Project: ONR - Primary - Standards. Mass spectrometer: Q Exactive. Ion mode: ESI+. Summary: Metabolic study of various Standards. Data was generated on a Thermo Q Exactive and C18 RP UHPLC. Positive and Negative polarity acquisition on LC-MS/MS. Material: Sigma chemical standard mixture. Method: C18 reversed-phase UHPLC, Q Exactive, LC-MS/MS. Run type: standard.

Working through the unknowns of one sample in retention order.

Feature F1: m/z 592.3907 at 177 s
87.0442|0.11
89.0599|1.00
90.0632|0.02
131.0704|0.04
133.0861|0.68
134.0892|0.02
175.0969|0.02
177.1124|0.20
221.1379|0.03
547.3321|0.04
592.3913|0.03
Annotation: Likely formula C26H54O13 ([M+NH4]+, ion C26H58NO13+). Class: Organooxygen compounds.
Peaks: 87.0442: C4H7O2+ | 89.0599: C4H9O2+ | 131.0704: C6H11O3+ | 133.0861: C6H13O3+ | 177.1124: C8H17O4+ | 592.3913: C26H58NO13+ precursor
Candidates for C26H54O13 [M+NH4]+, with the chance of each: 0.43 CCOCCOCCOCCOCCOCCOCCOCCOCCOCCOCCOCCOCCO | 0.05 OCCOCCOCCOCCOCCOCCCCOCCOCCOCCOCCOCCOCCO | 0.52 none of these

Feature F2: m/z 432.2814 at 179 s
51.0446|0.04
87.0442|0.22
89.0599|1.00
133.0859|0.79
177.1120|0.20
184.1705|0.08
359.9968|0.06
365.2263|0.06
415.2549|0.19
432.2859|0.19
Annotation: [M+NH4]+ of C18H38O10, probably Nonaethylene glycol, OCCOCCOCCOCCOCCOCCOCCOCCOCCO. Class: Organooxygen compounds.
Peaks: 87.0442: C4H7O2+ | 89.0599: C4H9O2+ | 133.0859: C6H13O3+ | 177.1120: C8H17O4+ | 184.1705: C11H22NO+ | 415.2549: C18H39O10+ loss of NH3 | 432.2859: C18H42NO10+ precursor
Candidates for C18H38O10 [M+NH4]+, with the chance of each: 0.87 Nonaethylene glycol, OCCOCCOCCOCCOCCOCCOCCOCCOCCO | 0.13 none of these

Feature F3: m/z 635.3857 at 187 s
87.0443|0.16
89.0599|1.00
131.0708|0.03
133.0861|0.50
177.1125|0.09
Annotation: [M+H]+ of C28H58O15, probably HO-PEG14-OH, OCCOCCOCCOCCOCCOCCOCCOCCOCCOCCOCCOCCOCCOCCO. Class: Organooxygen compounds.
Peaks: 87.0443: C4H7O2+ | 89.0599: C4H9O2+ | 133.0861: C6H13O3+ | 177.1125: C8H17O4+
Candidates for C28H58O15 [M+H]+, with the chance of each: 0.83 HO-PEG14-OH, OCCOCCOCCOCCOCCOCCOCCOCCOCCOCCOCCOCCOCCOCCO | 0.17 none of these

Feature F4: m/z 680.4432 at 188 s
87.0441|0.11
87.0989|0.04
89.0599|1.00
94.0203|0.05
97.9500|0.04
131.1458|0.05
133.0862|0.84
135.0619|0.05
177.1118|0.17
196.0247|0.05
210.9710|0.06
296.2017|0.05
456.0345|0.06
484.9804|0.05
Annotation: [M+NH4]+ of C30H62O15; a weak lead is OCCOCCOCCOCCOCCOCCOCCCCOCCOCCOCCOCCOCCOCCOCCO or something close to it. Class: Organooxygen compounds.
Peaks: 87.0441: C4H7O2+ | 89.0599: C4H9O2+ | 133.0862: C6H13O3+ | 177.1118: C8H17O4+ | 196.0247: C8H6NO5+ | 296.2017: C20H26NO+
Candidates for C30H62O15 [M+NH4]+, with the chance of each: 0.30 CCOCCOCCOCCOCCOCCOCCOCCOCCOCCOCCOCCOCCOCCOCCO | 0.17 OCCOCCOCCOCCOCCOCCOCCCCOCCOCCOCCOCCOCCOCCOCCO | 0.53 none of these

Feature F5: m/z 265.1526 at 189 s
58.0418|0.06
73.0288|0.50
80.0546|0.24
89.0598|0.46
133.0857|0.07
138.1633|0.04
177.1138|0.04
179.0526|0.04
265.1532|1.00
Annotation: Low-mass fragments fit 89.0598 C4H9O2+, 73.0288 C3H5O2+.

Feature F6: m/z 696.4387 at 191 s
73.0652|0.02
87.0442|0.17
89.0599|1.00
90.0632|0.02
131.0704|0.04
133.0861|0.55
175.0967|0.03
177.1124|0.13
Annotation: [M+NH4]+ of C30H62O16, probably HO-PEG15-OH, OCCOCCOCCOCCOCCOCCOCCOCCOCCOCCOCCOCCOCCOCCOCCO. Class: Organooxygen compounds.
Peaks: 87.0442: C4H7O2+ | 89.0599: C4H9O2+ | 131.0704: C6H11O3+ | 133.0861: C6H13O3+ | 177.1124: C8H17O4+
Candidates for C30H62O16 [M+NH4]+, with the chance of each: 0.89 HO-PEG15-OH, OCCOCCOCCOCCOCCOCCOCCOCCOCCOCCOCCOCCOCCOCCOCCO | 0.11 none of these

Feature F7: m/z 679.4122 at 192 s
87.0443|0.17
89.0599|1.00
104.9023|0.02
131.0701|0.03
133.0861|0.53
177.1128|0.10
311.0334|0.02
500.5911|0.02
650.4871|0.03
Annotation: [M+H]+ of C30H62O16, probably HO-PEG15-OH, OCCOCCOCCOCCOCCOCCOCCOCCOCCOCCOCCOCCOCCOCCOCCO. Class: Organooxygen compounds.
Peaks: 87.0443: C4H7O2+ | 89.0599: C4H9O2+ | 133.0861: C6H13O3+ | 177.1128: C8H17O4+
Candidates for C30H62O16 [M+H]+, with the chance of each: 0.86 HO-PEG15-OH, OCCOCCOCCOCCOCCOCCOCCOCCOCCOCCOCCOCCOCCOCCOCCO | 0.14 none of these

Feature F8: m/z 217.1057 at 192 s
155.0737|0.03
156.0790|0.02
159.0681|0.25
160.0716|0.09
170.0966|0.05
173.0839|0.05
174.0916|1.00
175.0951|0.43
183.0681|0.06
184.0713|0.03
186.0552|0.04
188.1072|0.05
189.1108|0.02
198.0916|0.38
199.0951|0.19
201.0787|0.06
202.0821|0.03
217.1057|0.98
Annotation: Precursor loses H2O to 199.0951.

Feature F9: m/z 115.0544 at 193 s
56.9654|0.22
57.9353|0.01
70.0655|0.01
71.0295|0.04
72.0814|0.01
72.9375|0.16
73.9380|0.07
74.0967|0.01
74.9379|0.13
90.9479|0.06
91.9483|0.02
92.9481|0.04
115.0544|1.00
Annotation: No annotation.

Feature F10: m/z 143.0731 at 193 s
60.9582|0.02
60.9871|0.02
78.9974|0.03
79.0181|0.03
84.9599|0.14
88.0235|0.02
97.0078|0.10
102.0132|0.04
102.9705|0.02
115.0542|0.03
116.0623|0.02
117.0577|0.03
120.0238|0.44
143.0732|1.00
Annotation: Low-mass fragments fit 115.0542 C9H7+.

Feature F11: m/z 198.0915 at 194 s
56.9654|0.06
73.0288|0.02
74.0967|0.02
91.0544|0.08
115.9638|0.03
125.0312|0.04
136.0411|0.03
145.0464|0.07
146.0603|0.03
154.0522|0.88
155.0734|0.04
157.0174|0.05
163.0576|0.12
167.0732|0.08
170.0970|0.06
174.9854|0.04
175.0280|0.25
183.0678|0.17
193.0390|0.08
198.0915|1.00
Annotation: Ion formula probably C13H12NO+. The call may need more than this one scan.

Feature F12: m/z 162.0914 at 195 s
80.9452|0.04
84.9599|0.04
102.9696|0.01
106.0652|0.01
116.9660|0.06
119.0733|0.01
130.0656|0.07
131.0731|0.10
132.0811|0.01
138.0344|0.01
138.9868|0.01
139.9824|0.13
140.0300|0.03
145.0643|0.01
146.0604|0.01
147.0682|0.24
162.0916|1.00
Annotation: Likely formula C10H11NO ([M+H]+, ion C10H12NO+).
Peaks: 106.0652: C7H8N+ loss of C3H4O | 130.0656: C9H8N+ loss of CH4O | 131.0731: C9H9N+• | 146.0604: C9H8NO+ loss of CH4 | 147.0682: C9H9NO+• | 162.0916: C10H12NO+ precursor

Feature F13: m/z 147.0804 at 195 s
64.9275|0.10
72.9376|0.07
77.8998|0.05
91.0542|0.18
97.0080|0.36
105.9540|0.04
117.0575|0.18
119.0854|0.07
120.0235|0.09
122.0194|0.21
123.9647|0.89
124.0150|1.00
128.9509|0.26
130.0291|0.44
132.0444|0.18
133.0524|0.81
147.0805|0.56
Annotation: Low-mass fragments fit 119.0854 C9H11+, 91.0542 C7H7+.

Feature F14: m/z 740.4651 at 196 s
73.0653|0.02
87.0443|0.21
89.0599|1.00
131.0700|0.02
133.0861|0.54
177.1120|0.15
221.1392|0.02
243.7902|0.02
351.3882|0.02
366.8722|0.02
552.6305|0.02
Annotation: [M+NH4]+ of C32H66O17, probably HO-PEG16-OH, OCCOCCOCCOCCOCCOCCOCCOCCOCCOCCOCCOCCOCCOCCOCCOCCO. Class: Organooxygen compounds.
Peaks: 87.0443: C4H7O2+ | 89.0599: C4H9O2+ | 133.0861: C6H13O3+ | 177.1120: C8H17O4+
Candidates for C32H66O17 [M+NH4]+, with the chance of each: 0.83 HO-PEG16-OH, OCCOCCOCCOCCOCCOCCOCCOCCOCCOCCOCCOCCOCCOCCOCCOCCO | 0.17 none of these

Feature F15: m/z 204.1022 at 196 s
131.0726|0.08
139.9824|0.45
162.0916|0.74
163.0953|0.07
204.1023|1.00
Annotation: Likely formula C12H13NO2 ([M+H]+, ion C12H14NO2+).
Peaks: 131.0726: C9H9N+• | 162.0916: C10H12NO+ loss of C2H2O | 204.1023: C12H14NO2+ precursor
Candidates for C12H13NO2 [M+H]+, with the chance of each: 0.26 (3-cyano-2,4,6-trimethylphenyl) acetate, CC(=O)Oc1c(C)cc(C)c(C#N)c1C | 0.74 none of these
